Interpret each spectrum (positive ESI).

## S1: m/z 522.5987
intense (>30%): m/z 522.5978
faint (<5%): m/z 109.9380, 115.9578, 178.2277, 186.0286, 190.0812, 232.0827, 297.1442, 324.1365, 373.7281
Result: Ion formula probably C36H76N+. A better scan would help confirm this. Energy setting: 20.

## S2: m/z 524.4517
intense (>30%): m/z 89.0599, 145.1225 [C8H17O2+], 339.2384 [C16H35O7+], 524.4517 [C28H62NO7+ precursor]
moderate (5-30%): m/z 57.0699 [C4H9+], 71.0856 [C5H11+], 85.1012 [C6H13+], 87.0435 [C4H7O2+], 101.0961 [C6H13O+], 117.0911 [C6H13O2+], 133.0858, 176.0864, 177.1121, 178.2271, 189.1485 [C10H21O3+], 257.2473 [C16H33O2+], 301.1508, 301.2738, 451.3619, 457.3071, 457.3841, 507.4258 [C28H59O7+ (loss of NH3)]
Result: [M+NH4]+ of C28H58O7; a weak lead is CCCCCCCCCCCCOCCOCCOCCOCCOCCOCCOCCCC or something close to it. Likely class: Organooxygen compounds. Estimated probability 0.63. Energy setting: 20.
Chance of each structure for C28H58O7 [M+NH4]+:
  CCCCCCCCCCCCOCCOCCOCCOCCOCCOCCOCCCC, p=63%
  none of these, p=37%

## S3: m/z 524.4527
intense (>30%): m/z 89.0601, 145.1227 [C8H17O2+], 507.4272 [C28H59O7+ (loss of NH3)], 524.4530 [C28H62NO7+ precursor]
moderate (5-30%): m/z 57.0701 [C4H9+], 85.1013 [C6H13+], 101.0962 [C6H13O+], 117.0909 [C6H13O2+], 131.1068 [C7H15O2+], 133.0863, 177.1125, 178.2255, 189.1489 [C10H21O3+], 257.2478 [C16H33O2+], 283.1761 [C12H27O7+], 301.2750, 314.9433, 315.2900, 339.2391 [C16H35O7+], 451.3635 [C24H51O7+ (loss of C4H11N)]
faint (<5%): m/z 128.0290, 247.1983
Result: Ion formula probably C28H62NO7+. A better scan would help confirm this. Estimated probability 0.79. Energy setting: 20.
Chance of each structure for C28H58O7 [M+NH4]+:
  CCCCCCCCCCCCCCCCOCCOCCOCCOCCOCCOCCO, p=26%
  CCCCCCCCCCCCOCCOCCOCCOCCOCCOCCCCCCO, p=9%
  CCCCCCCCCCCCOCCOCCOCCOCCOCCOCCOCCCC, p=8%
  CCCCCCCCOCCOCCOCCOCCOCCOCCOCCCCCCCC, p=6%
  CCCCCCCCCCOCCOCCOCCOCCOCCOCCOCCCCCC, p=3%
  none of these, p=48%

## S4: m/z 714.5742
intense (>30%): m/z 57.0702 [C4H9+], 71.0859 [C5H11+], 89.0601, 117.0915 [C6H13O2+], 133.0865, 177.1129, 285.2797 [C18H37O2+]
moderate (5-30%): m/z 59.0493 [C3H7O+], 73.0650 [C4H9O+], 85.1016 [C6H13+], 87.0444 [C4H7O2+], 97.1014 [C7H13+], 111.1172 [C8H15+], 161.1178 [C8H17O3+], 221.1389, 241.2531 [C16H33O+], 257.2485 [C16H33O2+], 271.2643 [C17H35O2+], 283.2656, 301.2741 [C18H37O3+], 315.2909, 329.3058 [C20H41O3+]
Result: [M+NH4]+ of C37H76O11; a weak lead is CCCCCCCCCCCCCCCCCOCCOCCOCCOCCOCCOCCOCCOCCOCCOCCO or something close to it. Likely class: Organooxygen compounds. Estimated probability 0.51. Energy setting: 20.

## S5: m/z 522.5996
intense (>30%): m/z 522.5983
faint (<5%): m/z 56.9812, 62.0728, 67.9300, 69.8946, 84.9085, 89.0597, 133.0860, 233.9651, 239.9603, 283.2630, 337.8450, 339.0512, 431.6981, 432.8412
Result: Ion formula probably C36H76N+. A better scan would help confirm this. Energy setting: 20.

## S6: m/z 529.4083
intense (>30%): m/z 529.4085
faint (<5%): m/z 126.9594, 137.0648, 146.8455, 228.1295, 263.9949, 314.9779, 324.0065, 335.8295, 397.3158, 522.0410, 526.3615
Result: Ion formula probably C28H58NaO7+. This ion alone may not settle the call. Energy setting: 20.

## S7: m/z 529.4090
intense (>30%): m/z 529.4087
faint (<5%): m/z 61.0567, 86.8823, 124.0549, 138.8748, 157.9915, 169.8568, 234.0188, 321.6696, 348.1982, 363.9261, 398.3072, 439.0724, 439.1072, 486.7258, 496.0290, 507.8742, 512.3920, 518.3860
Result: Ion formula probably C28H58NaO7+. This ion alone may not settle the call. Energy setting: 20.

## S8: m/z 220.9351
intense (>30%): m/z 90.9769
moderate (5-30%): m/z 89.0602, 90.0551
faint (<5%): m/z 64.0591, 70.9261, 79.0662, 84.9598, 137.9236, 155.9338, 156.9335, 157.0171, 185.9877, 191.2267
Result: Likely inorganic or metal-containing ion. A better scan would help confirm this. Estimated probability 0.78. Energy setting: 25.

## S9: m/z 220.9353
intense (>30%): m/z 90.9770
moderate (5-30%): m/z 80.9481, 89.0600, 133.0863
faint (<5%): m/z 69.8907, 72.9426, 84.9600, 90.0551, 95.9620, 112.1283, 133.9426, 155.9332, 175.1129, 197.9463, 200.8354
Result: Likely inorganic or metal-containing ion. A better scan would help confirm this. Estimated probability 0.78. Energy setting: 25.

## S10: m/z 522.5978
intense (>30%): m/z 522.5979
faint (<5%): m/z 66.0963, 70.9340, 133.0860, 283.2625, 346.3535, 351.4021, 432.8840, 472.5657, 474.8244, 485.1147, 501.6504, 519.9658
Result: Ion formula probably C36H76N+. Energy setting: 20.

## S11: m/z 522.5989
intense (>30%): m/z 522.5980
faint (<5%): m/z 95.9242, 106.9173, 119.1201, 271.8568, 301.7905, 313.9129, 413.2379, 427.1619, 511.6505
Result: Likely inorganic or metal-containing ion. Estimated probability 0.65. Energy setting: 20.

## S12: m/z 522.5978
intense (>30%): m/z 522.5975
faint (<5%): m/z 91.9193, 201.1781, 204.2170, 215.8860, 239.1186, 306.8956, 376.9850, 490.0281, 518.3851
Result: Ion formula probably C36H76N+. Energy setting: 20.

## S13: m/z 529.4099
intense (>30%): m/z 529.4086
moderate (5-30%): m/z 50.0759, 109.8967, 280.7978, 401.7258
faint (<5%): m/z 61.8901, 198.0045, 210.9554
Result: Ion formula probably C28H58NaO7+. This ion alone may not settle the call. Energy setting: 20.

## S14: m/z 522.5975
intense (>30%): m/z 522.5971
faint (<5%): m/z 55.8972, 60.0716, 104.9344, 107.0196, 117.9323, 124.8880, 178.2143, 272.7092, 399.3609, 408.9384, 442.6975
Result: Ion formula probably C36H76N+. Energy setting: 20.

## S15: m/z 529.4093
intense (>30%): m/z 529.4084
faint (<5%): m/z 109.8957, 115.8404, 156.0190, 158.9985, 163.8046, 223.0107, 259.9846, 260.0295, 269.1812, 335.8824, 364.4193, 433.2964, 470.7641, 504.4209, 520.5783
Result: Ion formula probably C28H58NaO7+. This ion alone may not settle the call. Energy setting: 20.

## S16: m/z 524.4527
intense (>30%): m/z 89.0599, 145.1226 [C8H17O2+], 257.2479 [C16H33O2+], 524.4521 [C28H62NO7+ precursor]
moderate (5-30%): m/z 57.0700 [C4H9+], 71.0856 [C5H11+], 85.1013 [C6H13+], 101.0961 [C6H13O+], 107.9666, 117.0908 [C6H13O2+], 133.0860, 177.1120, 189.1492 [C10H21O3+], 221.1382, 238.9068, 283.1753 [C12H27O7+], 295.2126 [C14H31O6+], 301.2741, 315.2892, 339.2382 [C16H35O7+], 451.3633 [C24H51O7+ (loss of C4H11N)], 507.4268 [C28H59O7+ (loss of NH3)]
Result: Likely formula C28H58O7 ([M+NH4]+, ion C28H62NO7+). Estimated probability 0.74. Energy setting: 20.
Chance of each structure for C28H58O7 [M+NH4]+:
  CCCCCCCCCCCCCCCCOCCOCCOCCOCCOCCOCCO, p=37%
  CCCCCCCCCCCCOCCOCCOCCOCCOCCOCCCCCCO, p=13%
  CCCCCCCCCCCCOCCOCCOCCOCCOCCOCCOCCCC, p=11%
  CCCCCCCCOCCOCCOCCOCCOCCOCCOCCCCCCCC, p=8%
  CCCCCCCCCCOCCOCCOCCOCCOCCOCCOCCCCCC, p=5%
  none of these, p=26%

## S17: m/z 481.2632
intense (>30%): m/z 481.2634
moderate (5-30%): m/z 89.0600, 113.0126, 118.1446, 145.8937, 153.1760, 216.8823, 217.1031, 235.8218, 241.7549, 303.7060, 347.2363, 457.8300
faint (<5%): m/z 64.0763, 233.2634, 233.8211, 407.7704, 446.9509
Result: The ion is C20H42NaO11+. This ion alone may not settle the call. Energy setting: 20.

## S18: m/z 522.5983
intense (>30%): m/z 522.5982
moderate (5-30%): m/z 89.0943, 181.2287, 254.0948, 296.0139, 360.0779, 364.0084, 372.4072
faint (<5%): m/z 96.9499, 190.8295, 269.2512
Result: Ion formula probably C36H76N+. Energy setting: 20.

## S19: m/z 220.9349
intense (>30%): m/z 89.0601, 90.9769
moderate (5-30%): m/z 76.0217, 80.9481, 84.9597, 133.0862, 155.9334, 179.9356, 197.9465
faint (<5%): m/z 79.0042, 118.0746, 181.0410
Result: Likely inorganic or metal-containing ion. A better scan would help confirm this. Estimated probability 0.78. Energy setting: 25.

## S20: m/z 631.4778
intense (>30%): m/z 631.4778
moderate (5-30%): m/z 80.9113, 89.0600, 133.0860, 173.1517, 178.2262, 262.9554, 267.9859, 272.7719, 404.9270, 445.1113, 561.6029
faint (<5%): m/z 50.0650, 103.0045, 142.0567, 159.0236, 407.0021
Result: Fragments with one fitting formula: 133.0860 C6H13O3+, 89.0600 C4H9O2+. Commonly read as 133.0860 (polyethylene glycol unit), 89.0600 (polyethylene glycol unit), though other structures fit. Energy setting: 20.

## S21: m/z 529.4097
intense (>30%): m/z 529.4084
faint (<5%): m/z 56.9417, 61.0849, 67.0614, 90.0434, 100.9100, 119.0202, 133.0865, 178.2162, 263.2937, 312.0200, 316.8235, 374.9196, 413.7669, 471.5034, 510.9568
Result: Ion formula probably C28H58NaO7+. This ion alone may not settle the call. Energy setting: 20.

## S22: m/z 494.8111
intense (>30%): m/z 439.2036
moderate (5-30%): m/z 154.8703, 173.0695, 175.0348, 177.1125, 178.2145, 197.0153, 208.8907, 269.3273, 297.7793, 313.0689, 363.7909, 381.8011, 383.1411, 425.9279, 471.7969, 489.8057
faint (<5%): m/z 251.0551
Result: Likely inorganic or metal-containing ion. A better scan would help confirm this. Estimated probability 0.78. Energy setting: 20.

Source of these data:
Source given for the study: Homo sapiens
Project: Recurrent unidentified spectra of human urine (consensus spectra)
